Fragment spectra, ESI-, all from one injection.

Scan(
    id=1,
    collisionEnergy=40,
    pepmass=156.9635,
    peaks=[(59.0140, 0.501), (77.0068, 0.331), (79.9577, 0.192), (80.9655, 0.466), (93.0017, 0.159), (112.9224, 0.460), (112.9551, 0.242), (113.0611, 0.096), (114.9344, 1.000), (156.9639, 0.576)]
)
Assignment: Likely inorganic or metal-containing ion. The spectrum may be mixed. Retention 1.8 min.

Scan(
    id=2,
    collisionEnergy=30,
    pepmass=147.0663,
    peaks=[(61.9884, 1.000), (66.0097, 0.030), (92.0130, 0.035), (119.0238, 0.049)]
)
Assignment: Ion formula probably C6H11O4-. Another ion of the same compound would help confirm this. Much of the strong signal is not assigned to this ion. The spectrum may be mixed. Retention 1.8 min.

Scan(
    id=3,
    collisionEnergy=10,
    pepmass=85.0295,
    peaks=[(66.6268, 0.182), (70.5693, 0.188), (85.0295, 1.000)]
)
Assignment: Ion formula probably C4H5O2-. May be an in-source fragment. The spectrum may be mixed. Retention 1.8 min.

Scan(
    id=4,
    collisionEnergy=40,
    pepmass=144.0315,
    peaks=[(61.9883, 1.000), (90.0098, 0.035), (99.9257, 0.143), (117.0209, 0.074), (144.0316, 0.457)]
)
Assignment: Ion formula probably C6H2N5-. Much of the strong signal is not assigned to this ion. The spectrum may be mixed. Retention 1.8 min.

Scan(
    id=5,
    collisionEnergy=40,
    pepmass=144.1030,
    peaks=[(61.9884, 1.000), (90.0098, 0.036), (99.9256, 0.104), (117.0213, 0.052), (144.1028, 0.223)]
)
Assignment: Ion formula probably C7H14NO2-. Much of the strong signal is not assigned to this ion. The spectrum may be mixed. Retention 1.8 min.

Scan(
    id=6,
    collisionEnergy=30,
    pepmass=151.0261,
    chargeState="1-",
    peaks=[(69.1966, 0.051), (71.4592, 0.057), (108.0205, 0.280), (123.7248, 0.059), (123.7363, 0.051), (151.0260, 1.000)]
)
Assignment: Losses from the precursor: HNCO to 108.0205. C5H3N4O2-; most likely C5H4N4O2 as [M-H]-. No structure assigned. This scan alone may not settle the call. Retention 1.9 min.
Possible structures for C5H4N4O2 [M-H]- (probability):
Oxypurinol, O=c1nc2[nH][nH]cc-2c(=O)[nH]1: 0.43
not listed: 0.57

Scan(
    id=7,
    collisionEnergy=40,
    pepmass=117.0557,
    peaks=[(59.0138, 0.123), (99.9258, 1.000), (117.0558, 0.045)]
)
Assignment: Composition C5H9O3-; not identified further. This scan alone may not settle the call. The spectrum may be mixed. Retention 1.9 min.

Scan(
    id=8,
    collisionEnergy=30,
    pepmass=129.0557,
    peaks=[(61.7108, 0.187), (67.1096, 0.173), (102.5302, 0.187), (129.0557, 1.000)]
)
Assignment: Composition C6H9O3-; not identified further. This scan alone may not settle the call. Retention 1.9 min.

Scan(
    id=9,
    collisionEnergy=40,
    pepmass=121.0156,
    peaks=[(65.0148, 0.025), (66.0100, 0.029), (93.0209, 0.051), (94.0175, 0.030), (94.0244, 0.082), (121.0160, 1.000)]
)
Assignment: Losses from the precursor: CO to 93.0209. Ion formula probably C4HN4O-. The spectrum may be mixed. Retention 2.0 min.

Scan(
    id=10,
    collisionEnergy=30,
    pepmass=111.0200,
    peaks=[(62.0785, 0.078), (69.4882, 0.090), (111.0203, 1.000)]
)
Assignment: Composition C4H3N2O2-; not identified further. This scan alone may not settle the call. Retention 2.0 min.

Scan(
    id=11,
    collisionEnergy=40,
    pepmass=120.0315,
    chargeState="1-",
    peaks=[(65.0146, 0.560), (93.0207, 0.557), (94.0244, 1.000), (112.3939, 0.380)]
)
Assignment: Losses from the precursor: HCN to 93.0207. C4H2N5-; most likely C4H3N5 as [M-H]-. No structure assigned. Much of the strong signal is not assigned to this ion. Retention 2.0 min.

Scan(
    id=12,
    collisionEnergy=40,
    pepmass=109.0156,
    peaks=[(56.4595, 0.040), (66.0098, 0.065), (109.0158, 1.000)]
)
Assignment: Losses from the precursor: HNCO to 66.0098. Ion formula probably C3HN4O-. This scan alone may not settle the call. Retention 2.0 min.

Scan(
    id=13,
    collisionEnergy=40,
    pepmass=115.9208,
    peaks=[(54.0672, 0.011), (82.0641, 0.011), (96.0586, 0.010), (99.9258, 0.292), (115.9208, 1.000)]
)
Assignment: Likely inorganic or metal-containing ion. Retention 2.1 min.

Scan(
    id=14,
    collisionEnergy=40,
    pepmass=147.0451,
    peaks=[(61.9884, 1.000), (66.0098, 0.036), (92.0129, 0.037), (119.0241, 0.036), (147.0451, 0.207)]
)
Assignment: Ion formula probably C9H7O2-. Much of the strong signal is not assigned to this ion. The spectrum may be mixed. Retention 2.1 min.

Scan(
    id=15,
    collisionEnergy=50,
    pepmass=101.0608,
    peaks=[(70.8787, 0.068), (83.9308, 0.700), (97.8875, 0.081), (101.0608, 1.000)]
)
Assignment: Composition C5H9O2-; not identified further. The spectrum may be mixed. Retention 2.1 min.

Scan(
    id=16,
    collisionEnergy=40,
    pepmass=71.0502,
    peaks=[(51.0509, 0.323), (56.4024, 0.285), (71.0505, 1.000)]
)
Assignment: Composition C4H7O-; not identified further. May be an in-source fragment. Retention 2.2 min.

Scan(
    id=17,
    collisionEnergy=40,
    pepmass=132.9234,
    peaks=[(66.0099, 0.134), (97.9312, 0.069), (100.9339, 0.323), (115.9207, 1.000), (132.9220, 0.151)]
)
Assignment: Likely inorganic or metal-containing ion. The spectrum may be mixed. Retention 2.2 min.

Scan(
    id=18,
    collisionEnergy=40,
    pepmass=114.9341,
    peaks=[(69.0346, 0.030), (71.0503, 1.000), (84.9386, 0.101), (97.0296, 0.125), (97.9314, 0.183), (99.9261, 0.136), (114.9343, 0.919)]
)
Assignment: Formula: undetermined. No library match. The spectrum may be mixed. Retention 2.2 min.

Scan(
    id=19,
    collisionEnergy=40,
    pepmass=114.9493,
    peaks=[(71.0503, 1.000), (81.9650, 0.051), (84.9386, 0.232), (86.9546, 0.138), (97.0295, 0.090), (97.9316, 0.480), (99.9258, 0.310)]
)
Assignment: Formula: undetermined. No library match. The spectrum may be mixed. Retention 2.2 min.

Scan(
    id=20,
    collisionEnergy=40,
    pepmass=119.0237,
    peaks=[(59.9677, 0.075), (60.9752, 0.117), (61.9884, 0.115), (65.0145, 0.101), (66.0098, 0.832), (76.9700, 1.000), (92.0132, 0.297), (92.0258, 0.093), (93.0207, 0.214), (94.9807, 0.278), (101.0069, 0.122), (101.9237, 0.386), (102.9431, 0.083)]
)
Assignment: Formula: undetermined. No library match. The spectrum may be mixed. Retention 2.2 min.

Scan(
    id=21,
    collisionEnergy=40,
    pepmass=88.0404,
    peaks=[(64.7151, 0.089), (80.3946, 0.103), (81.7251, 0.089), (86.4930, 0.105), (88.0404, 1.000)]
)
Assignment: Ion formula probably C3H6NO2-. This scan alone may not settle the call. Retention 2.3 min.

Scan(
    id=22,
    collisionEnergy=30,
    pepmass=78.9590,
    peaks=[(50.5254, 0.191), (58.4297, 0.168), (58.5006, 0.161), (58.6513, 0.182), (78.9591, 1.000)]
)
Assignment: Composition O3P-; not identified further. May be an in-source fragment. The spectrum may be mixed. Retention 2.3 min.

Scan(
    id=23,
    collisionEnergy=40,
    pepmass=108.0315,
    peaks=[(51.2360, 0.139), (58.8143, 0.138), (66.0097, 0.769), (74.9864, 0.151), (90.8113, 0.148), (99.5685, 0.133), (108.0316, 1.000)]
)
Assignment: Composition C3H2N5-; not identified further. May be an in-source fragment. Retention 2.3 min.

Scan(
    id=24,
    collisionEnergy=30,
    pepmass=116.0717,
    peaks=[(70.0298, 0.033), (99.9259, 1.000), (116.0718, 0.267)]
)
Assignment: Ion formula probably C5H10NO2-. This scan alone may not settle the call. The spectrum may be mixed. Retention 2.3 min.

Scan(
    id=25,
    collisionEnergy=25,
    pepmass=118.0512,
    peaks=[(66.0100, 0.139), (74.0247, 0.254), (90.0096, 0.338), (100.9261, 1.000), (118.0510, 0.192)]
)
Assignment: Composition C4H8NO3-; not identified further. The spectrum may be mixed. Retention 2.3 min.

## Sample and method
MS platform: Thermo Orbitrap Exploris 120
Sample: run type: pooled QC; material: Colon; chromatography: HILIC; Atlantis Premier BEH Z-HILIC Column (2.1 × 100 mm, 1.7 μm)
Title: Metabolic Flux Analysis of Glycolysis and the Pentose Phosphate Pathway Using U-¹³C-Glucose Stable Isotope Tracing in WT type and TIGAR-knockout HIEC-6 cells
